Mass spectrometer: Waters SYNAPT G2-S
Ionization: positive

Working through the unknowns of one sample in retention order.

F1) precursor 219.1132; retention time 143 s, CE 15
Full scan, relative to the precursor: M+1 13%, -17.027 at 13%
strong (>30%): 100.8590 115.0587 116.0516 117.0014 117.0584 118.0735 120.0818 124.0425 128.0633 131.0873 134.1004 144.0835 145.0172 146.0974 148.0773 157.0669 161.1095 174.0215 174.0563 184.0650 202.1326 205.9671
Tentative composition C12H15N2O2+. Some main peaks are unassigned, so the spectrum may be mixed.

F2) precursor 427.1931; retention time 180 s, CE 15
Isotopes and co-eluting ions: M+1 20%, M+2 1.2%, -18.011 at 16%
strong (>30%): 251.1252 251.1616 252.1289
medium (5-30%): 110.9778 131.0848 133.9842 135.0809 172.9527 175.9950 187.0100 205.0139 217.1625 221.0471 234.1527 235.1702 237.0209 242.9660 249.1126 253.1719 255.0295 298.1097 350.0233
The ion is C19H32NaO9+. A better scan would help confirm this. Some main peaks are unassigned, so the spectrum may be mixed.

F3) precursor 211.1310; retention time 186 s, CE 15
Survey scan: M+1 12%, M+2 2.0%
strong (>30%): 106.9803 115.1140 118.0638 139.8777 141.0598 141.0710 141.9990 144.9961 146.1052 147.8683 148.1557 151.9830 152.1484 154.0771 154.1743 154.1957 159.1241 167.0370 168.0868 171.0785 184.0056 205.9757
Small ions: 148.1557 C5H18N5+.

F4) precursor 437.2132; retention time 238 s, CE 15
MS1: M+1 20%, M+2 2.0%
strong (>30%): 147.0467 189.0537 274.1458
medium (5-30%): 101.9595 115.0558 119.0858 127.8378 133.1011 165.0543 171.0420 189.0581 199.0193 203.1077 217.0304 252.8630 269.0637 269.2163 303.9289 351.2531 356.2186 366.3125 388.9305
Small ions: 133.1011 C10H13+, 119.0858 C9H11+.

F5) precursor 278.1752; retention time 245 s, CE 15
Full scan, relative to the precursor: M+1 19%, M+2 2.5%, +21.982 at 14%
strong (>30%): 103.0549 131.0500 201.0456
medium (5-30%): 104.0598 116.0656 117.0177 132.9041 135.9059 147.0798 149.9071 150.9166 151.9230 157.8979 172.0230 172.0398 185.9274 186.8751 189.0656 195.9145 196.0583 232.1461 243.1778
Tentative composition C16H24NO3+. Some main peaks are unassigned, so the spectrum may be mixed.

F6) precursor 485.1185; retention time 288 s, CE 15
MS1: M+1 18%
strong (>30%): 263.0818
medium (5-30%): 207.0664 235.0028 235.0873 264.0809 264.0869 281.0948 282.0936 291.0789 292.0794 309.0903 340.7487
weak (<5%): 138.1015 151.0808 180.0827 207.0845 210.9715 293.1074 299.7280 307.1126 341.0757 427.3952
Candidate ion formulas, none certain: C15H27N4O10P2+ 0.09.

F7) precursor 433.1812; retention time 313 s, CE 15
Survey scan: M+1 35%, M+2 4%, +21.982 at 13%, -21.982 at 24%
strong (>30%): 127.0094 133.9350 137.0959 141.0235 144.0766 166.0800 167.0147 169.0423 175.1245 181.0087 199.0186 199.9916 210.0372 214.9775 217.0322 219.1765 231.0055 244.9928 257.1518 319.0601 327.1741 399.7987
Precursor loses C6H8O6 to 257.1518.

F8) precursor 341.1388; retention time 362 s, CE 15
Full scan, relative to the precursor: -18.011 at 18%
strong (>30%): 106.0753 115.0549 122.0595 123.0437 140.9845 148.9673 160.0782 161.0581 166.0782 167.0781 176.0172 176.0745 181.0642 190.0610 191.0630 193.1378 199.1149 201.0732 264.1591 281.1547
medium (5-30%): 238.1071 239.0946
Small ions: 115.0549 C9H7+.

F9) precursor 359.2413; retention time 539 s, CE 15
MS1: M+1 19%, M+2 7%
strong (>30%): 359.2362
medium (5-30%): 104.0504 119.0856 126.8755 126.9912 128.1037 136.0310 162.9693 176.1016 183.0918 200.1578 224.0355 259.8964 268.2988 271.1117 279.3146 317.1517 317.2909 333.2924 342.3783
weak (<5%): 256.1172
Small ions: 119.0856 C9H11+, 104.0504 C7H6N+.

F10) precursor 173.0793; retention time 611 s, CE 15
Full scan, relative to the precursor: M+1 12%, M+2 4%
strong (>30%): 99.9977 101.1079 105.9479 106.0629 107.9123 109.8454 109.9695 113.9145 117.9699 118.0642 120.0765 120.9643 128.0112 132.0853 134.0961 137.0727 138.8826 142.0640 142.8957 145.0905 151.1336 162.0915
Not annotated.
